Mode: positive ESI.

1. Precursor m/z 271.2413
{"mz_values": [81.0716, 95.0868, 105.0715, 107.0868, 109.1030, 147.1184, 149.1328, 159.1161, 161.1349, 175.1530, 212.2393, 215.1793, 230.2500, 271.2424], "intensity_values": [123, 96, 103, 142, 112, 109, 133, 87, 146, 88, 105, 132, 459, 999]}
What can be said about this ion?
Ion formula probably C20H31+. This ion alone may not settle the call. Retention 4.7 min.

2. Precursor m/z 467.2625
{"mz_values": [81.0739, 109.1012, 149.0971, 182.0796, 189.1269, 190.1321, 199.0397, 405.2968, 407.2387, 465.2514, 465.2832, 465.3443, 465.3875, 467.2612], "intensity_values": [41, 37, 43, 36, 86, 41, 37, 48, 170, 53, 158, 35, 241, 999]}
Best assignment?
Ion formula probably C23H40NaO8+. Retention 4.7 min.

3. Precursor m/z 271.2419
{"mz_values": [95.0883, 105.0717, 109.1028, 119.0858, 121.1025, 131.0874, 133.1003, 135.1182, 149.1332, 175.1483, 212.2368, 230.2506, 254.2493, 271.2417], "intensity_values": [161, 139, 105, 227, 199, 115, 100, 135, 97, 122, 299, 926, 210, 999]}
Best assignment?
Small ions: 149.1332 C11H17+, 135.1182 C10H15+, 121.1025 C9H13+, 119.0858 C9H11+. Retention 4.7 min.

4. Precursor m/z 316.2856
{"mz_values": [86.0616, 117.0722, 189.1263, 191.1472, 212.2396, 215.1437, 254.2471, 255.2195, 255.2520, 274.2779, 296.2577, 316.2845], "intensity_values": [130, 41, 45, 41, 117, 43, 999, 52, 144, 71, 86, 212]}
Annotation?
Ion formula probably C18H38NO3+. A better scan would help confirm this. Retention 4.7 min.

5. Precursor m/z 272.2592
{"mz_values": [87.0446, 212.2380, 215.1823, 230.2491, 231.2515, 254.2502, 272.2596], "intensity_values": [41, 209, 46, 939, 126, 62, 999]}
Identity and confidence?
Ion formula probably C16H34NO2+. This spectrum alone may not be enough to confirm it. Confidence 0.68. Retention 4.8 min.
Peaks:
- 272.2596 = C16H34NO2+ (precursor)
- 254.2502 = C16H32NO+
- 230.2491 = C14H32NO+
- 212.2380 = C14H30N+
- 87.0446 = C4H7O2+

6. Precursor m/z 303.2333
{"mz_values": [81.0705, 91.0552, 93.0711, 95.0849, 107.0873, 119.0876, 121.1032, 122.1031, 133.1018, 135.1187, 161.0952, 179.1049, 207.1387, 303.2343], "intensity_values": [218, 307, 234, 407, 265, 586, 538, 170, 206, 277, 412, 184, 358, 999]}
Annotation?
The ion is C20H31O2+. Retention 4.9 min.

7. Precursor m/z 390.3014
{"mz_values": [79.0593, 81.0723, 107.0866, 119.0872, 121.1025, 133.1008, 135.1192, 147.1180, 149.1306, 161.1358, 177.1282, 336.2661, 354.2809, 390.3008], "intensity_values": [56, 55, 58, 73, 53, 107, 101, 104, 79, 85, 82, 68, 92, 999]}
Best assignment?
The ion is C24H40NO3+. Retention 4.9 min.

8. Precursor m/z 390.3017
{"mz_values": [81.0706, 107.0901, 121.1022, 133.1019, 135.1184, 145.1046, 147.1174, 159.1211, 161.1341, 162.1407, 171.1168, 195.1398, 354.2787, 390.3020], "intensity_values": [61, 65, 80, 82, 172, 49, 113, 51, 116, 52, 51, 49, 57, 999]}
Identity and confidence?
The ion is C24H40NO3+. Retention 4.9 min.

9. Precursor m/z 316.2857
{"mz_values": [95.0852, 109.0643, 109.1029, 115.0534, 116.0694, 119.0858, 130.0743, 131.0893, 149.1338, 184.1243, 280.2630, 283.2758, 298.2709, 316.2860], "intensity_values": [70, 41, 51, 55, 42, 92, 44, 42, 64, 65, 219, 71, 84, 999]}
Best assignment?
Ion formula probably C18H38NO3+. Retention 4.9 min.

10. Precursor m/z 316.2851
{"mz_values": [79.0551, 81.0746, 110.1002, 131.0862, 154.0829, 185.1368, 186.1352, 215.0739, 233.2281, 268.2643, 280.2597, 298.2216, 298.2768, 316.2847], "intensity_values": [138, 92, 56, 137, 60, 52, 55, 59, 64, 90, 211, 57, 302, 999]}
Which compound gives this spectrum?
The ion is C18H38NO3+. Retention 4.9 min.

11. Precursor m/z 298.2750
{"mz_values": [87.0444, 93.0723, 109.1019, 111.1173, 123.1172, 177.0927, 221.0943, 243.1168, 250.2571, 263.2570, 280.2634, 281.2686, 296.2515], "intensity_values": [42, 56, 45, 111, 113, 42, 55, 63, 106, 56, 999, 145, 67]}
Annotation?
The ion is C18H36NO2+. Retention 4.9 min.

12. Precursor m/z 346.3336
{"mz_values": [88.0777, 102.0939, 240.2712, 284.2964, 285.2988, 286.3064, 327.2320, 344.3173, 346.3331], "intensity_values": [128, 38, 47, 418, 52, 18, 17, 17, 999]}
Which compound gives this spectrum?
Ion formula probably C20H44NO3+. Confidence 0.68. Retention 4.9 min.
Peaks:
- 346.3331 = C20H44NO3+ (precursor)
- 284.2964 = C18H38NO+
- 240.2712 = C16H34N+

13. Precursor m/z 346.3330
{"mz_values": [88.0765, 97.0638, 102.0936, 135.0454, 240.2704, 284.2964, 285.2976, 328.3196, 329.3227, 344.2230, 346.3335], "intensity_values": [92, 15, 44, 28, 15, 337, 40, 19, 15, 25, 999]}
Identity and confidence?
Ion formula probably C20H44NO3+. A better scan would help confirm this. Confidence 0.73. Retention 5.0 min.
Peaks:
- 346.3335 = C20H44NO3+ (precursor)
- 284.2964 = C18H38NO+
- 240.2704 = C16H34N+
- 88.0765 = C4H10NO+

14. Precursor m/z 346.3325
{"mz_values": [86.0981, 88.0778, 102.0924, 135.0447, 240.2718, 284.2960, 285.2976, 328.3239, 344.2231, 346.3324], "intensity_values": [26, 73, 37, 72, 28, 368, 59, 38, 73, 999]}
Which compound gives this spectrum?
Ion formula probably C20H44NO3+. A better scan would help confirm this. Confidence 0.73. Retention 5.0 min.
Peaks:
- 346.3324 = C20H44NO3+ (precursor)
- 328.3239 = C20H42NO2+
- 284.2960 = C18H38NO+
- 102.0924 = C5H12NO+

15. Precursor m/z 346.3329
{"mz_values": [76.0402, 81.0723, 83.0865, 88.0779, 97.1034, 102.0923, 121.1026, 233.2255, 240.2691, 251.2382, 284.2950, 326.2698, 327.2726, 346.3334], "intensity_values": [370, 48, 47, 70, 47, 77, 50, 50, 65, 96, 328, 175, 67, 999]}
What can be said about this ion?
Ion C20H44NO3+, likely [M+H]+ of C20H43NO3; structure open. Confidence 0.73. Retention 5.1 min.
Peaks:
- 346.3334 = C20H44NO3+ (precursor)
- 284.2950 = C18H38NO+
- 251.2382 = C17H31O+
- 240.2691 = C16H34N+
- 121.1026 = C9H13+
- 102.0923 = C5H12NO+
- 83.0865 = C6H11+
- 76.0402 = C2H6NO2+

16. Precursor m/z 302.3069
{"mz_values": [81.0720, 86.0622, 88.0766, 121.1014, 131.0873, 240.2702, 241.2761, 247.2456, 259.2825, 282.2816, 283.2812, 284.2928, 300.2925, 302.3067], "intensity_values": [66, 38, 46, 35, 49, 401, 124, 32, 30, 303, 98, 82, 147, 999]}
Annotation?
Ion C18H40NO2+, likely [M+H]+ of C18H39NO2; structure open. Retention 5.2 min.

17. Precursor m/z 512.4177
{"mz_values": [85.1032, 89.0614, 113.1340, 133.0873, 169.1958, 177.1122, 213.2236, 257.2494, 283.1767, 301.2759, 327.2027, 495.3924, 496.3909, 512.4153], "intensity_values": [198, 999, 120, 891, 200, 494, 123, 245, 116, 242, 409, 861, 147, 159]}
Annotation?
Ion C26H58NO8+, likely [M+NH4]+ of C26H54O8; structure open. Class: Organooxygen compounds. Confidence 0.97. Retention 5.2 min.
Peaks:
- 512.4153 = C26H58NO8+ (precursor)
- 495.3924 = C26H55O8+
- 327.2027 = C14H31O8+
- 283.1767 = C12H27O7+
- 257.2494 = C16H33O2+
- 213.2236 = C14H29O+
- 177.1122 = C8H17O4+
- 169.1958 = C12H25+
- 133.0873 = C6H13O3+
- 113.1340 = C8H17+
Structure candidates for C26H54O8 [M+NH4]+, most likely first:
- Dodecylheptaglycol, CCCCCCCCCCCCOCCOCCOCCOCCOCCOCCOCCO: 59%
- other: 41%

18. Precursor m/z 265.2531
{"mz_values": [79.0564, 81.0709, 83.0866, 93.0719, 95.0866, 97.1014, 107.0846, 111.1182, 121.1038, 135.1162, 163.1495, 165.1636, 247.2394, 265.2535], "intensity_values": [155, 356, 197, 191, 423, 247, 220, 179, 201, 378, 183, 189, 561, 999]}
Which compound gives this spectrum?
The ion is C18H33O+. A better scan would help confirm this. Retention 5.2 min.

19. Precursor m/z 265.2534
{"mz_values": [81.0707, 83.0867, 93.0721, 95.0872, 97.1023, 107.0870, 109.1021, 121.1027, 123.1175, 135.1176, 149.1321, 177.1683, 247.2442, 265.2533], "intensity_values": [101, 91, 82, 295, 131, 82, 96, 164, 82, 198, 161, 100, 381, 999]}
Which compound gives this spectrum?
The ion is C18H33O+. Class: Fatty Acyls. Confidence 1.00. Retention 5.3 min.
Peaks:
- 265.2533 = C18H33O+ (precursor)
- 247.2442 = C18H31+
- 135.1176 = C10H15+
- 123.1175 = C9H15+
- 121.1027 = C9H13+
- 109.1021 = C8H13+
- 107.0870 = C8H11+
- 97.1023 = C7H13+
- 83.0867 = C6H11+
- 81.0707 = C6H9+

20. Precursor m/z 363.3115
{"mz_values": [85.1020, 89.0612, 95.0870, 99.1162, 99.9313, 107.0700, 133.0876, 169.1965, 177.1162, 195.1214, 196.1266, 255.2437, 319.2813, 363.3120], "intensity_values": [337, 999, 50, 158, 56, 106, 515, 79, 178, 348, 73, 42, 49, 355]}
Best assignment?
The ion is C20H43O5+. A better scan would help confirm this. Retention 5.3 min.

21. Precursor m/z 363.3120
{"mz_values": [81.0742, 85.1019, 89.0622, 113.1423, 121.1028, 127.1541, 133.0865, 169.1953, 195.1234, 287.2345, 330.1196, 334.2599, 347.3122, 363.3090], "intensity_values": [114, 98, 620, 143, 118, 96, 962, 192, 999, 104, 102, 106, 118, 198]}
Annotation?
[M+H]+ of C20H42O5; a weak lead is 3,6,9,12-Tetraoxatetracosan-1-ol, CCCCCCCCCCCCOCCOCCOCCOCCO or something close to it. Class: Organooxygen compounds. Confidence 0.62. Retention 5.3 min.
Peaks:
- 363.3090 = C20H43O5+ (precursor)
- 195.1234 = C8H19O5+
- 169.1953 = C12H25+
- 121.1028 = C9H13+
- 85.1019 = C6H13+
Structure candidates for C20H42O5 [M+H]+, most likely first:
- 3,6,9,12-Tetraoxatetracosan-1-ol, CCCCCCCCCCCCOCCOCCOCCOCCO: 43%
- 2-[2-[2-[2-(3-methylundecoxy)ethoxy]ethoxy]ethoxy]ethanol, CCCCCCCCC(C)CCOCCOCCOCCOCCO: 5%
- 2-[2-[2-[2-(3-ethyldecoxy)ethoxy]ethoxy]ethoxy]ethanol, CCCCCCCC(CC)CCOCCOCCOCCOCCO: 3%
- other: 49%

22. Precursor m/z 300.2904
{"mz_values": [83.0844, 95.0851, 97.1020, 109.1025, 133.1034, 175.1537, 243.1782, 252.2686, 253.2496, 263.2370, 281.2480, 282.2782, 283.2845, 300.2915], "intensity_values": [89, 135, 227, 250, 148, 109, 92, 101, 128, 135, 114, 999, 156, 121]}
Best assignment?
The ion is C18H38NO2+. Retention 5.3 min.

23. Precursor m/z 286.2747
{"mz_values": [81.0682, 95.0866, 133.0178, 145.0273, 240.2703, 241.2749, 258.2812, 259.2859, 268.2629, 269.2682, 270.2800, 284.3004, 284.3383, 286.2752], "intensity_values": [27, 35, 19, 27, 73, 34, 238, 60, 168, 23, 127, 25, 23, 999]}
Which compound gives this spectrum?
Ion C17H36NO2+, likely [M+H]+ of C17H35NO2; structure open. Retention 5.4 min.

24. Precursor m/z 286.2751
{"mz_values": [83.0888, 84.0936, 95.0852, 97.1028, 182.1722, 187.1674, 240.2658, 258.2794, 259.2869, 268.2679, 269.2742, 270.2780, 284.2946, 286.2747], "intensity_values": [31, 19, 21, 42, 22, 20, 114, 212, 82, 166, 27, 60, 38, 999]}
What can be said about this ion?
Ion C17H36NO2+, likely [M+H]+ of C17H35NO2; structure open. Retention 5.4 min.

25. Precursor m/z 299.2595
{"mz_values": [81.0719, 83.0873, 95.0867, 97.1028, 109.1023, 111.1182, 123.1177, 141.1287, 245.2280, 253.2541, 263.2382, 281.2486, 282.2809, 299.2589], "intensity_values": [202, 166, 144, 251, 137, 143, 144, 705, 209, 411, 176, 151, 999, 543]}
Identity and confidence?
Ion C18H35O3+, likely [M+H]+ of C18H34O3; structure open. Confidence 0.93. Retention 5.4 min.
Peaks:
- 299.2589 = C18H35O3+ (precursor)
- 281.2486 = C18H33O2+
- 263.2382 = C18H31O+
- 253.2541 = C17H33O+
- 245.2280 = C18H29+
- 141.1287 = C9H17O+
- 123.1177 = C9H15+
- 111.1182 = C8H15+
- 109.1023 = C8H13+
- 95.0867 = C7H11+
Structure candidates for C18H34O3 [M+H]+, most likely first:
- FA 18:1+1O, CCCCCCCCC1OC1CCCCCCCC(=O)O: 8%
- 10-Oxooctadecanoic acid, CCCCCCCCC(=O)CCCCCCCCC(=O)O: 5%
- other: 87%

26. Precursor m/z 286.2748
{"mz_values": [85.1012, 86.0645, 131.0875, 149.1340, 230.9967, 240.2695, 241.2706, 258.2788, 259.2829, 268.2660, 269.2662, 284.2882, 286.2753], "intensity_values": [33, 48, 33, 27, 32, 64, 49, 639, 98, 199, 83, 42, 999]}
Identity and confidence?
The ion is C17H36NO2+. A better scan would help confirm this. Retention 5.5 min.

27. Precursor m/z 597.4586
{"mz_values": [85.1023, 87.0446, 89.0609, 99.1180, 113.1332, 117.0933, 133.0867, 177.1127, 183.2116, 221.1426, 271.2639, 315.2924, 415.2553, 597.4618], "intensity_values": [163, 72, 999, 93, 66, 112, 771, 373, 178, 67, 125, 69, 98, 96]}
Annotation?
Ion C31H65O10+, likely [M+H]+ of C31H64O10; structure open. A better scan would help confirm this. Confidence 0.79. Retention 5.5 min.
Peaks:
- 597.4618 = C31H65O10+ (precursor)
- 415.2553 = C18H39O10+
- 315.2924 = C19H39O3+
- 271.2639 = C17H35O2+
- 183.2116 = C13H27+
- 177.1127 = C8H17O4+
- 133.0867 = C6H13O3+
- 113.1332 = C8H17+
- 99.1180 = C7H15+
- 89.0609 = C4H9O2+
- 87.0446 = C4H7O2+
- 85.1023 = C6H13+
Structure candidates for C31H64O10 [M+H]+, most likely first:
- CCCCCCCCCCCCCOCCOCCOCCOCCOCCOCCOCCOCCOCCO: 19%
- CC(C)CCCCCCCCCCOCCOCCOCCOCCOCCOCCOCCOCCOCCO: 3%
- other: 78%

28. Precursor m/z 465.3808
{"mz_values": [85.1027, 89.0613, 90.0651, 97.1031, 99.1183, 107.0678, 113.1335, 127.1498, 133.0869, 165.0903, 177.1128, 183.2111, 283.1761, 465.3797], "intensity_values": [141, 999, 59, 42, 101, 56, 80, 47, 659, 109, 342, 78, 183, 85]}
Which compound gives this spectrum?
Ion C25H53O7+, likely [M+H]+ of C25H52O7; structure open. Class: Organooxygen compounds. Confidence 0.98. Retention 5.6 min.
Peaks:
- 465.3797 = C25H53O7+ (precursor)
- 283.1761 = C12H27O7+
- 183.2111 = C13H27+
- 127.1498 = C9H19+
- 113.1335 = C8H17+
- 99.1183 = C7H15+
- 85.1027 = C6H13+
Structure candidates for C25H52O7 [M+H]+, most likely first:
- CCCCCCCCCCCCCOCCOCCOCCOCCOCCOCCO: 30%
- CC(C)CCCCCCCCCCOCCOCCOCCOCCOCCOCCO: 5%
- other: 65%

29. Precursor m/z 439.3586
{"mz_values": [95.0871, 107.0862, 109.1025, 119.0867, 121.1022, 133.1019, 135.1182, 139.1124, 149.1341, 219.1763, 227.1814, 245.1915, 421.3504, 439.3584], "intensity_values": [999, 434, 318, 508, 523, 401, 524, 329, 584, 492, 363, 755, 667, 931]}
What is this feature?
The ion is C30H47O2+. Confidence 1.00. Retention 5.6 min.
Peaks:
- 439.3584 = C30H47O2+ (precursor)
- 421.3504 = C30H45O+
- 245.1915 = C17H25O+
- 227.1814 = C17H23+
- 219.1763 = C15H23O+
- 149.1341 = C11H17+
- 139.1124 = C9H15O+
- 135.1182 = C10H15+
- 133.1019 = C10H13+
- 121.1022 = C9H13+
- 119.0867 = C9H11+
- 109.1025 = C8H13+
- 107.0862 = C8H11+

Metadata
Organism: Homo sapiens
Acquired on: maXis
Preparation in this study: Fecal extracts analysed by untargeted LC-MS/MS on a Bruker maXis qTOF mass spectrometer.
Plant types per week: fewer than 5
Material: feces
Method: maXis qTOF LC-MS/MS
Data set: Feature-Based Molecular Networking Workshop - American Gut subset with metadata for plant consumption
MassIVE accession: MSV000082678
